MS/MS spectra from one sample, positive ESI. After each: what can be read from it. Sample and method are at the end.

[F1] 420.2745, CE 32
81.070; 1 C6H9+ / 87.044; 1 C4H7O2+ / 99.080; 1 C6H11O+ / 107.073; 1 / 135.081; 1 C9H11O+ /
162.090; 1 / 176.107; 1 C11H14NO+ / 180.102; 8 C10H14NO2+ / 185.096; 1 C13H13O+ / 194.118; 14 C11H16NO2+ /
205.124; 1 / 220.133; 1 C13H18NO2+ / 234.150; 1 / 250.145; 1 C14H20NO3+ / 293.200; 1 /
334.236; 1 / 402.259; 2 / 420.274; 100 C24H38NO5+ precursor
Result: Best ion formula, uncertain: C24H38NO5+. Confidence 0.65. Observed at 10.0 min.

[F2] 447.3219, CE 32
70.065; 2 C4H8N+ / 72.081; 3 C4H10N+ / 84.081; 1 C5H10N+ / 114.092; 3 C6H12NO+ / 114.106; 1 /
139.040; 2 C7H7O3+ / 148.113; 1 C10H14N+ / 162.129; 1 / 207.148; 7 C12H19N2O+ / 221.165; 14 C13H21N2O+ /
333.225; 1 / 334.238; 4 C20H32NO3+ / 344.267; 1 / 388.285; 3 C24H38NO3+ (C2H5NO lost) / 415.188; 3 /
429.308; 3 / 438.277; 2 / 447.325; 100 C26H43N2O4+ precursor
Result: Best ion formula, uncertain: C26H43N2O4+. Confidence 0.59. Observed at 10.0 min.

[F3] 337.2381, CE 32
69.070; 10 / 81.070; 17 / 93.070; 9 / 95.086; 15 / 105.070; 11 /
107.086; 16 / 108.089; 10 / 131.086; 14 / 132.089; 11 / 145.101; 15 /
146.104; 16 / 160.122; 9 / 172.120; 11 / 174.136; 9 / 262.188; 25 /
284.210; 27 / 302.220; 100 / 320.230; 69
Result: Ion formula C20H33O4+; adduct and structure open. A better scan would help confirm this. Much of the strong signal is not assigned to this ion. Observed at 10.0 min.

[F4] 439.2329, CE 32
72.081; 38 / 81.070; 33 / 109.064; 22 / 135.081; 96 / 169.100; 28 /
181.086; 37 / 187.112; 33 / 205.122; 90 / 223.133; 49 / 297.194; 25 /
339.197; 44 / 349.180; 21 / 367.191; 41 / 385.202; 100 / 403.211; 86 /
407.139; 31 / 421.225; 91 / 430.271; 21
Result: Mass differences fit 2 H2O to 403.211, 3 H2O to 385.202. By mass alone: 135.081 C9H11O+, 81.070 C6H9+, 72.081 C4H10N+. Formula: undetermined. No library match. Observed at 10.0 min.

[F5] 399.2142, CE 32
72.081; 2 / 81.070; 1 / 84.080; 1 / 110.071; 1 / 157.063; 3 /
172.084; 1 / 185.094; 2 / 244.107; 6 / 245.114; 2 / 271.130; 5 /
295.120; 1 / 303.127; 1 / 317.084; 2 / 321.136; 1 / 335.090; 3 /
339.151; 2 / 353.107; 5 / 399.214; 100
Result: By mass alone: 81.070 C6H9+, 72.081 C4H10N+. Formula: undetermined. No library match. Observed at 10.0 min.

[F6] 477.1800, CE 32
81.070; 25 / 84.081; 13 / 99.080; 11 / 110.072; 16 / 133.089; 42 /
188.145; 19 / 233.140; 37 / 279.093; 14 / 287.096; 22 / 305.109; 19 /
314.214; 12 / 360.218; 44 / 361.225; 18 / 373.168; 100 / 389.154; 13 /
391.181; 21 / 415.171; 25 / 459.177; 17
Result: By mass alone: 99.080 C6H11O+, 84.081 C5H10N+, 81.070 C6H9+. Formula: undetermined. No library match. Observed at 10.1 min.

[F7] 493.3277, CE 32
70.065; 9 C4H8N+ / 72.081; 85 C4H10N+ / 81.070; 9 C6H9+ / 84.081; 8 C5H10N+ / 89.107; 56 C4H13N2+ /
110.071; 17 / 112.112; 8 C7H14N+ / 156.076; 10 / 277.052; 19 / 389.147; 7 /
408.073; 7 / 413.138; 7 / 471.282; 12 / 471.787; 7 / 475.140; 13 /
475.289; 18 / 476.300; 7 C27H42NO6+ (NH3 lost) / 493.329; 100 C27H45N2O6+ precursor
Result: Best ion formula, uncertain: C27H45N2O6+. Another ion of the same compound would help confirm this. Confidence 0.90. Observed at 10.1 min.

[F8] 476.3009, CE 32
52.919; 2 / 52.925; 2 / 81.070; 5 C6H9+ / 84.081; 3 C5H10N+ / 99.081; 2 C6H11O+ /
110.072; 2 / 133.088; 9 / 188.143; 4 C13H18N+ / 220.134; 2 C13H18NO2+ / 232.134; 3 C14H18NO2+ /
233.143; 8 / 262.147; 3 / 304.231; 3 / 314.215; 4 / 360.218; 14 C21H30NO4+ /
373.169; 3 / 458.269; 4 / 476.300; 100 C27H42NO6+ precursor
Result: Best ion formula, uncertain: C27H42NO6+. Confidence 0.63. Observed at 10.1 min.

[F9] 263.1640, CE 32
105.070; 6 C8H9+ / 119.086; 7 C9H11+ / 129.070; 4 C10H9+ / 133.065; 17 C9H9O+ / 133.100; 4 /
147.081; 16 C10H11O+ / 157.065; 4 / 175.077; 6 / 185.133; 4 C14H17+ (C2H6O3 lost) / 201.128; 8 C14H17O+ (C2H6O2 lost) /
203.143; 8 C14H19O+ (C2H4O2 lost) / 217.159; 19 C15H21O+ (CH2O2 lost) / 245.154; 100 C16H21O2+ (H2O lost) / 263.164; 15 C16H23O3+ precursor
Result: Ion formula C16H23O3+; adduct and structure open. A better scan would help confirm this. Confidence 0.98. Observed at 10.1 min.

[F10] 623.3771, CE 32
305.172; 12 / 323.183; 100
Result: Formula candidates: C32H56NaO10+, score 0.51. Top candidate: [M+Na]+ of C32H56O10. Assuming C32H56NaO10+: peaks explained: 323.183 C16H28NaO5+, 305.172 C16H26NaO4+. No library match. Observed at 10.1 min.

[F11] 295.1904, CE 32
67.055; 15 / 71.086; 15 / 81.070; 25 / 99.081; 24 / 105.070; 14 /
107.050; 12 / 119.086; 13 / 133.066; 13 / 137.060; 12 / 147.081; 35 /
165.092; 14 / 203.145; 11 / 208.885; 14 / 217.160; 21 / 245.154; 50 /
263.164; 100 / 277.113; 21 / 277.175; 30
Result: Mass differences fit CH4O to 263.164. By mass alone: 165.092 C10H13O2+, 137.060 C8H9O2+, 107.050 C7H7O+, 105.070 C8H9+, 99.081 C6H11O+, 81.070 C6H9+, 71.086 C5H11+, 67.055 C5H7+. Formula: undetermined. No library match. Observed at 10.1 min.

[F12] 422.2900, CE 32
71.086; 2 C5H11+ / 72.081; 1 C4H10N+ / 81.070; 2 C6H9+ / 84.081; 1 C5H10N+ / 99.081; 2 C6H11O+ /
135.081; 1 C9H11O+ / 159.118; 1 / 169.103; 1 / 187.112; 2 C13H15O+ / 205.123; 2 C13H17O2+ /
206.125; 2 / 222.150; 1 / 248.163; 2 / 308.189; 1 / 336.253; 1 C20H34NO3+ (C4H6O2 lost) /
386.212; 1 / 404.284; 2 / 422.291; 100 C24H40NO5+ precursor
Result: Best ion formula, uncertain: C24H40NO5+. Confidence 0.87. Observed at 10.1 min.

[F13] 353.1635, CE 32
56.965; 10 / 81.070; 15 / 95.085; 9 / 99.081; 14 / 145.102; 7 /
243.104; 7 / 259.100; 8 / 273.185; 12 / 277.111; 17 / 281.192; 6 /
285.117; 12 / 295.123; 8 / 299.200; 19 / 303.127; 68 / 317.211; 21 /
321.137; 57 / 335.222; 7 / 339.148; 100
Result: Mass differences fit CH4O to 321.137. By mass alone: 99.081 C6H11O+, 95.085 C7H11+, 81.070 C6H9+. Formula: undetermined. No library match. The spectrum may be mixed. Observed at 10.1 min.

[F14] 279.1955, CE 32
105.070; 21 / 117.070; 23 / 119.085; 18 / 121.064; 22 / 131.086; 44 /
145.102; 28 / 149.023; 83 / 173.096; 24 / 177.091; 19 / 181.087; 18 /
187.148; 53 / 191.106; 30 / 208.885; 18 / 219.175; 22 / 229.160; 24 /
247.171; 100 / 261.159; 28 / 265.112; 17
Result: Mass differences fit CH4O to 247.171, C2H4O2 to 219.175. By mass alone: 145.102 C11H13+, 131.086 C10H11+, 121.064 C8H9O+, 117.070 C9H9+, 105.070 C8H9+. Formula: undetermined. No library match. Observed at 10.1 min.

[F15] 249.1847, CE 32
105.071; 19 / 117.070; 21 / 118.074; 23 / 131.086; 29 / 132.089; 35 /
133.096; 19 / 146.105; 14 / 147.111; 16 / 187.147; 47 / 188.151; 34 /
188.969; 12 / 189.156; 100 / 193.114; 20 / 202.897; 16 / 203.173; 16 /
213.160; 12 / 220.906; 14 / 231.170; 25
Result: By mass alone: 131.086 C10H11+, 117.070 C9H9+, 105.071 C8H9+. Formula: undetermined. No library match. The spectrum may be mixed. Observed at 10.1 min.

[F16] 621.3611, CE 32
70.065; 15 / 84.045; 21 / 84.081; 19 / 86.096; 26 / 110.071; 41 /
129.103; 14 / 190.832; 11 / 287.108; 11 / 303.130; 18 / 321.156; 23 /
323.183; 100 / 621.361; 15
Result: By mass alone: 129.103 C6H13N2O+, 110.071 C5H8N3+, 86.096 C5H12N+, 84.081 C5H10N+, 84.045 C4H6NO+, 70.065 C4H8N+. Commonly read as 110.071 (histidine immonium), 86.096 (leucine or isoleucine immonium), 84.081 (lysine or pipecolate immonium), though other structures fit. Formula candidates: C30H49N6O8+, score 0.40. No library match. Observed at 10.1 min.

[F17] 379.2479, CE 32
81.070; 80 C6H9+ / 85.065; 34 C5H9O+ / 93.070; 33 C7H9+ / 95.086; 49 C7H11+ / 99.081; 68 C6H11O+ /
129.071; 34 C10H9+ / 131.086; 55 C10H11+ / 143.086; 39 C11H11+ / 145.101; 38 C11H13+ / 157.101; 34 C12H13+ /
169.102; 35 C13H13+ / 171.116; 38 / 183.117; 37 C14H15+ / 185.134; 34 / 279.176; 61 /
307.206; 41 C22H27O+ (H8O4 lost) / 325.217; 84 C22H29O2+ (3 H2O lost) / 343.229; 100
Result: Ion formula C22H35O5+; adduct and structure open. Confidence 1.00. Observed at 10.1 min.

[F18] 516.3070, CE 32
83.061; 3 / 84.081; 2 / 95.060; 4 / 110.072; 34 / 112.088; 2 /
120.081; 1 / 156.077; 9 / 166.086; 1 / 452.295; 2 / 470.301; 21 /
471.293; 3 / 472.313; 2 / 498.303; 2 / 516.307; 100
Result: Mass differences fit CH2O2 to 470.301. Formula candidates: C28H42N3O6+, score 0.81. Top candidate: [M+H]+ of C28H41N3O6. Assuming C28H42N3O6+: assigned ions: 470.301 C27H40N3O4+, 166.086 C9H12NO2+, 156.077 C6H10N3O2+, 120.081 C8H10N+, 112.088 C5H10N3+, 110.072 C5H8N3+, 95.060 C5H7N2+, 84.081 C5H10N+, 83.061 C4H7N2+. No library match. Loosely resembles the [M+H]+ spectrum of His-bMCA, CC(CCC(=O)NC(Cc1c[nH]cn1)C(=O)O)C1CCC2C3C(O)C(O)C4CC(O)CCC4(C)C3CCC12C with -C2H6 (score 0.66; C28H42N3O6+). Observed at 10.1 min.

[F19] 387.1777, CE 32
81.070; 4 C6H9+ / 93.070; 3 C7H9+ / 95.086; 4 C7H11+ / 107.086; 3 C8H11+ / 129.070; 3 C10H9+ /
131.086; 3 C10H11+ / 143.085; 4 C11H11+ / 157.101; 3 C12H13+ / 169.101; 3 C13H13+ / 171.116; 5 C13H15+ /
183.116; 4 C14H15+ / 185.132; 3 C14H17+ / 299.201; 11 / 323.201; 6 / 341.212; 11 /
351.196; 10 / 369.206; 9 / 387.178; 100 C20H28NaO6+ precursor
Result: Best ion formula, uncertain: C20H28NaO6+. Confidence 0.83. Observed at 10.1 min.

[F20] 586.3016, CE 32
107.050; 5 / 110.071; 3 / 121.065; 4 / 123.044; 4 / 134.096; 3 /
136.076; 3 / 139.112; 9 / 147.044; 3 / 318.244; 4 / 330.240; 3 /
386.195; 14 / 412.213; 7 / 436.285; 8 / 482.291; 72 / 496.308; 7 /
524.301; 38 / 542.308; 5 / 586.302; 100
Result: By mass alone: 139.112 C9H15O+, 121.065 C8H9O+, 107.050 C7H7O+. Formula: undetermined. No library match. Observed at 10.1 min.

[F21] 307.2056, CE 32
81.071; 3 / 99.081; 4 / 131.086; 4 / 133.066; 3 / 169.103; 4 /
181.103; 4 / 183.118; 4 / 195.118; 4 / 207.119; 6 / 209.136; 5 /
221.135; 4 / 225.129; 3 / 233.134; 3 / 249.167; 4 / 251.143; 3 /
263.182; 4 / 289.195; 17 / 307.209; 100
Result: Mass differences fit H2O to 289.195, C4H8 to 251.143. By mass alone: 131.086 C10H11+, 99.081 C6H11O+, 81.071 C6H9+. Formula: undetermined. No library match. Observed at 10.1 min.

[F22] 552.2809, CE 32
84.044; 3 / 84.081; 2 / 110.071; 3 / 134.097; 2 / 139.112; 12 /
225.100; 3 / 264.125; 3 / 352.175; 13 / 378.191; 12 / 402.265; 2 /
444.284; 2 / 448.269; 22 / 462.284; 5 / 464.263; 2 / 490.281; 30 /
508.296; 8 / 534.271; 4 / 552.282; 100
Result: Mass differences fit H2O to 534.271. By mass alone: 139.112 C9H15O+, 110.071 C5H8N3+, 84.081 C5H10N+, 84.044 C4H6NO+. Formula candidates: C29H38N5O6+, score 0.09. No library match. Observed at 10.1 min.

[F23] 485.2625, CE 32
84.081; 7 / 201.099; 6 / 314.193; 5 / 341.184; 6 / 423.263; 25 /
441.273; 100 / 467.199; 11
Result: Mass differences fit CO2 to 441.273. By mass alone: 84.081 C5H10N+. Formula: undetermined. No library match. Observed at 10.2 min.

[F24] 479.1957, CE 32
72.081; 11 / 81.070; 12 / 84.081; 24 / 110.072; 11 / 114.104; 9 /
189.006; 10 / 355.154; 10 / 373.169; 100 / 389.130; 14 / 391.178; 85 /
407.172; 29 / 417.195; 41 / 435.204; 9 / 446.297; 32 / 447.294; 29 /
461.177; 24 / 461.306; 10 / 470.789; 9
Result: By mass alone: 110.072 C5H8N3+, 84.081 C5H10N+, 81.070 C6H9+, 72.081 C4H10N+. Commonly read as 84.081 (lysine or pipecolate immonium), though other structures fit. Formula: undetermined. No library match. Observed at 10.2 min.

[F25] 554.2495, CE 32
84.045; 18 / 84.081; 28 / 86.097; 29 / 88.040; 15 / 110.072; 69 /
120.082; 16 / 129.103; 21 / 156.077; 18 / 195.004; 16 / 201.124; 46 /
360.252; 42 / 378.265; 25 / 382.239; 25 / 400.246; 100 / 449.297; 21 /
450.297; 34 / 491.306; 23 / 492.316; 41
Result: By mass alone: 129.103 C6H13N2O+, 110.072 C5H8N3+, 88.040 C3H6NO2+, 86.097 C5H12N+, 84.081 C5H10N+, 84.045 C4H6NO+. Commonly read as 110.072 (histidine immonium), 86.097 (leucine or isoleucine immonium), 84.081 (lysine or pipecolate immonium), though other structures fit. Formula: undetermined. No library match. Observed at 10.2 min.

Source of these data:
Sample origin: Homo sapiens
Mass spectrometer: Thermo Q Exactive HF-X Orbitrap
Birth outcome: Live birth
Clinical group: low semen quality
Material: seminal plasma
Sample: chromatography: Reversed phase; Acquity UPLC HSS T3 C18 (100 x 2.1mm, 1.8um); seminal quality: LSQ
Data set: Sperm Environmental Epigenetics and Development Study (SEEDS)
